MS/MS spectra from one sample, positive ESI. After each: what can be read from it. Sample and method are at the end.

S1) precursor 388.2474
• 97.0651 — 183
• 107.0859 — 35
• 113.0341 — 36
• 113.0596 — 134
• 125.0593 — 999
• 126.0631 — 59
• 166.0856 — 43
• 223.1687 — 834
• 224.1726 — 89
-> Ion formula probably C23H34NO4+. (p = 0.79). RT 11.7 min.
Annotated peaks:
- 223.1687 C14H23O2+ (C9H11NO2 lost)
- 166.0856 C9H12NO2+
- 125.0593 C7H9O2+
- 113.0596 C6H9O2+
- 97.0651 C6H9O+

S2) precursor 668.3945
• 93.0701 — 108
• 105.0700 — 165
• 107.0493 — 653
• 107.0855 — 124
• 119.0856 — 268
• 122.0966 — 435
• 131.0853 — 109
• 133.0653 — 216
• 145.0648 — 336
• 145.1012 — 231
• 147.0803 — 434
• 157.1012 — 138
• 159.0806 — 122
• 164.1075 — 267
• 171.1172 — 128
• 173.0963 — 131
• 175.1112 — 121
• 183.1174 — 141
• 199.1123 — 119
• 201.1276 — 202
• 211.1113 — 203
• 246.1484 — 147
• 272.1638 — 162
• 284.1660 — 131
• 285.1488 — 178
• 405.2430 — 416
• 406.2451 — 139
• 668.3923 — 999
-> Low-mass fragments fit 171.1172 C13H15+, 157.1012 C12H13+, 145.1012 C11H13+, 131.0853 C10H11+, 122.0966 C8H12N+, 119.0856 C9H11+, 107.0855 C8H11+, 107.0493 C7H7O+, 105.0700 C8H9+, 93.0701 C7H9+. Formula: undetermined. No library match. RT 9.7 min.

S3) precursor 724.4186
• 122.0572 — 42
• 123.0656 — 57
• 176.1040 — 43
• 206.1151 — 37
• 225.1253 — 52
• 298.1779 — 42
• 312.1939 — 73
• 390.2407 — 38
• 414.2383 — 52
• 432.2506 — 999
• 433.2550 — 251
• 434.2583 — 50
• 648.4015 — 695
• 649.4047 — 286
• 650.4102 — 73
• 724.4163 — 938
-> Ranked ion formulas (unconfirmed): C43H59NNaO7+ 0.14. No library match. RT 11.2 min.

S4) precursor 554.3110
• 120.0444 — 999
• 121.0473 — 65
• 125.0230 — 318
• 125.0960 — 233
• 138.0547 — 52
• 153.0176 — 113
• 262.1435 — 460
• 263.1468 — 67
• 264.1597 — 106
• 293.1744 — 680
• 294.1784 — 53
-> Ranked ion formulas (unconfirmed): C32H44NO7+ 0.87. Under C32H44NO7+: assigned ions: 293.1744 C17H25O4+, 264.1597 C15H22NO3+, 262.1435 C15H20NO3+, 153.0176 C7H5O4+, 138.0547 C7H8NO2+, 125.0960 C8H13O+, 125.0230 C6H5O3+, 120.0444 C7H6NO+. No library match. RT 10.3 min.

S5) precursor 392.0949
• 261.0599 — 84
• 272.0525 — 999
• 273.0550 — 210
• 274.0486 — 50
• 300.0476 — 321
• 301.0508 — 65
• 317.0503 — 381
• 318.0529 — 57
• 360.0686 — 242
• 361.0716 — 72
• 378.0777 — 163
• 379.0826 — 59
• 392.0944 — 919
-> Ion formula probably C22H18NO4S+. (p = 0.50). RT 11.5 min.
Structure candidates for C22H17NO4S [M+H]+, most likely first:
- COC(=O)C(C(=O)OC)c1cc2ccccc2cc1-c1nc2ccccc2s1: 9%
- dimethyl 1-dibenzothiophen-3-ylazepine-2,3-dicarboxylate, COC(=O)C1=C(C(=O)OC)N(c2ccc3c(c2)sc2ccccc23)C=CC=C1: 8%
- other: 83%
Annotated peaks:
- 392.0944 precursor
- 378.0777 C21H16NO4S+ (CH2 lost)
- 360.0686 C21H14NO3S+ (CH4O lost)
- 317.0503 C19H11NO2S+•
- 300.0476 C19H10NOS+ (C3H8O3 lost)
- 272.0525 C18H10NS+ (C4H8O4 lost)

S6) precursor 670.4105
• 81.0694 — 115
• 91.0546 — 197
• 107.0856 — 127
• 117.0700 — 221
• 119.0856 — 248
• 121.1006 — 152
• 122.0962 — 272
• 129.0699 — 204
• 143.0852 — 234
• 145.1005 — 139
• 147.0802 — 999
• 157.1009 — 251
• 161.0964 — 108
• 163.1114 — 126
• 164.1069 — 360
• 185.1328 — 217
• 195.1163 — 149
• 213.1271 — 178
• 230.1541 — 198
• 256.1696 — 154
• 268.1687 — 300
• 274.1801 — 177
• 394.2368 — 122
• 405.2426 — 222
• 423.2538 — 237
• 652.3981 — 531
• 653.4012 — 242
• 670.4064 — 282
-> Losses from the precursor: H2O to 652.3981. Ranked ion formulas (unconfirmed): C42H56NO6+ 0.75. Under C42H56NO6+: assigned ions: 652.3981 C42H54NO5+, 423.2538 C27H35O4+, 405.2426 C27H33O3+, 394.2368 C25H32NO3+, 274.1801 C17H24NO2+, 268.1687 C18H22NO+, 256.1696 C17H22NO+, 230.1541 C15H20NO+, 213.1271 C15H17O+, 195.1163 C15H15+, 185.1328 C14H17+, 164.1069 C10H14NO+, 163.1114 C11H15O+, 161.0964 C11H13O+, 157.1009 C12H13+, 147.0802 C10H11O+, 145.1005 C11H13+, 143.0852 C11H11+, 129.0699 C10H9+, 122.0962 C8H12N+, 121.1006 C9H13+, 119.0856 C9H11+, 117.0700 C9H9+, 107.0856 C8H11+, 91.0546 C7H7+, 81.0694 C6H9+. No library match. RT 10.9 min.

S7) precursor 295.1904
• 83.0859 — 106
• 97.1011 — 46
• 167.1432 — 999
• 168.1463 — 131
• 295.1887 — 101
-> Ion formula probably C17H27O4+. (p = 0.64). RT 9.6 min.
Annotated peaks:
- 295.1887 precursor
- 167.1432 C11H19O+ (C6H8O3 lost)
- 97.1011 C7H13+ (C10H14O4 lost)
- 83.0859 C6H11+

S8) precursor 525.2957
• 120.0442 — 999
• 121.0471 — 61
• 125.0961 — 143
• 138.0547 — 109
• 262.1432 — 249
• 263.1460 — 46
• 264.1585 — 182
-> Ranked ion formulas (unconfirmed): C30H41N2O6+ 0.60. Under C30H41N2O6+: peaks explained: 264.1585 C15H22NO3+, 262.1432 C15H20NO3+, 138.0547 C7H8NO2+, 125.0961 C8H13O+, 120.0442 C7H6NO+. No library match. RT 10.3 min.

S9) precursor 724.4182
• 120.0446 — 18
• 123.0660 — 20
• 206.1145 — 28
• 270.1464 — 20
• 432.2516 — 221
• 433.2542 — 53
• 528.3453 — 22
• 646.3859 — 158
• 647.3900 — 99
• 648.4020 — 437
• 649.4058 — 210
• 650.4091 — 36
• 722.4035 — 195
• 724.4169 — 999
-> Ranked ion formulas (unconfirmed): C43H59NNaO7+ 0.15. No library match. RT 10.2 min.

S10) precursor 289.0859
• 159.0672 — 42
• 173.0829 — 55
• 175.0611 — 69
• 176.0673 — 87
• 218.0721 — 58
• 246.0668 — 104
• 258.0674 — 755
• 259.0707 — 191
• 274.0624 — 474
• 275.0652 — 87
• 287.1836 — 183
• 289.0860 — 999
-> Ion formula probably C19H13O3+. (p = 0.86). RT 10.3 min.
Annotated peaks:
- 289.0860 precursor
- 274.0624 C18H10O3+•
- 258.0674 C18H10O2+•
- 246.0668 C17H10O2+•

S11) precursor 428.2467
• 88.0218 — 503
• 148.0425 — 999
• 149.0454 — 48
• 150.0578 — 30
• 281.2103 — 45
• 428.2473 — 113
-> Ranked ion formulas (unconfirmed): C22H38NO5S+ 0.56. Top candidate: [M+H]+ of C22H37NO5S. Under C22H38NO5S+: peaks explained: 281.2103 C17H29O3+, 148.0425 C5H10NO2S+, 88.0218 C3H6NS+. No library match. RT 10.0 min.

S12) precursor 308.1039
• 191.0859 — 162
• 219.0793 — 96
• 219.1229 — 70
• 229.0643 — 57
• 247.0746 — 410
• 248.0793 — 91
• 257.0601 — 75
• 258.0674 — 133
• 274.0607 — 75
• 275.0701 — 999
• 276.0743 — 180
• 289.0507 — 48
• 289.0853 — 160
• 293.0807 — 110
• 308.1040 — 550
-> Ranked ion formulas (unconfirmed): C15H19NO4P+ 0.66. Top candidate: [M+H]+ of C15H18NO4P. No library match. RT 9.4 min.

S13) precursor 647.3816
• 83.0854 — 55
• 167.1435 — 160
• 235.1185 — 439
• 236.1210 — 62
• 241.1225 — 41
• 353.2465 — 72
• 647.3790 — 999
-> Low-mass fragments fit 167.1435 C11H19O+, 83.0854 C6H11+. Formula: undetermined. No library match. RT 11.7 min.

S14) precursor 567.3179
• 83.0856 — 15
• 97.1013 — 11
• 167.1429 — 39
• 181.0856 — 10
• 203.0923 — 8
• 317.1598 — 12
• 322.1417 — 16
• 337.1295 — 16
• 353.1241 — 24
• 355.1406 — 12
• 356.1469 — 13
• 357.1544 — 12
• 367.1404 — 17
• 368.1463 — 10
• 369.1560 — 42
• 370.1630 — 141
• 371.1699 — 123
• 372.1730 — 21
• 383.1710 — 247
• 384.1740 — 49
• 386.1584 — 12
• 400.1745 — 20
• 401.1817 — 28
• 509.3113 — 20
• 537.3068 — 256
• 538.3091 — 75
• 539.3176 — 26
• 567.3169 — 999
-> Losses from the precursor: CH2O to 537.3068. Low-mass fragments fit 167.1429 C11H19O+, 83.0856 C6H11+. Ranked ion formulas (unconfirmed): C31H43N4O6+ 0.16. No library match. RT 9.4 min.

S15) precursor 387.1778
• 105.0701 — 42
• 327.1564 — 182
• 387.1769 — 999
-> Composition C20H28NaO6+; not identified further. (p = 0.99). RT 10.1 min.
Annotated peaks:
- 387.1769 precursor
- 327.1564 C18H24NaO4+ (C2H4O2 lost)
- 105.0701 C8H9+

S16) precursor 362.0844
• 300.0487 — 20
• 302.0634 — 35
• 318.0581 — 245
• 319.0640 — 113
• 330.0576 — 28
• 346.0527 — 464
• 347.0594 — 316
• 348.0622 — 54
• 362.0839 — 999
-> C21H16NO3S+; most likely C21H15NO3S as [M+H]+. No structure assigned. (p = 0.72). RT 11.5 min.
Annotated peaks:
- 362.0839 precursor
- 347.0594 C20H13NO3S+•
- 346.0527 C20H12NO3S+ (CH4 lost)
- 330.0576 C20H12NO2S+ (CH4O lost)
- 318.0581 C19H12NO2S+ (C2H4O lost)
- 302.0634 C19H12NOS+ (C2H4O2 lost)
- 300.0487 C19H10NOS+ (C2H6O2 lost)

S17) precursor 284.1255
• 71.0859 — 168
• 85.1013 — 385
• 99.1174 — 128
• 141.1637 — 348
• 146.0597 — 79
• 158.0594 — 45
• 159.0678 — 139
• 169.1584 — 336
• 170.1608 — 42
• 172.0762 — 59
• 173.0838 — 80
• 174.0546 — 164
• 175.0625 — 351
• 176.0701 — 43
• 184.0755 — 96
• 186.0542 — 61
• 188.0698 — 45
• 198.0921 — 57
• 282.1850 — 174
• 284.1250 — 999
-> Likely calcium adduct ion: CaC8H24N2O6+. (p = 0.52). RT 10.3 min.

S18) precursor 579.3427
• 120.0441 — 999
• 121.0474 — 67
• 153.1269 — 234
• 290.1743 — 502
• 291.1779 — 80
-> Ion formula probably C34H47N2O6+. (p = 0.65). RT 11.9 min.
Annotated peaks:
- 290.1743 C17H24NO3+
- 153.1269 C10H17O+
- 120.0441 C7H6NO+

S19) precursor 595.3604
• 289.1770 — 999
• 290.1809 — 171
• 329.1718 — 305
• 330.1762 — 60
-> C34H52NaO7+; most likely C34H52O7 as [M+Na]+. No structure assigned. (p = 0.83). RT 11.6 min.
Structure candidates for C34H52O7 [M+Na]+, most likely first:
- CCCC(O)CCCCCCCc1cc(O)cc(O)c1C(=O)OC(CCC)CCCCCCc1cc(O)cc(O)c1 (in silico): 12%
- other: 88%
Annotated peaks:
- 329.1718 C18H26NaO4+
- 289.1770 C16H26NaO3+

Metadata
Organism: Burkholderia
Acquired on: impact
Medium: LB
Strain: Burkholderia multivorans CF-1
Time: 24 h
Extract: ethyl acetate
Title: Burkholderia trimethoprim LB
MassIVE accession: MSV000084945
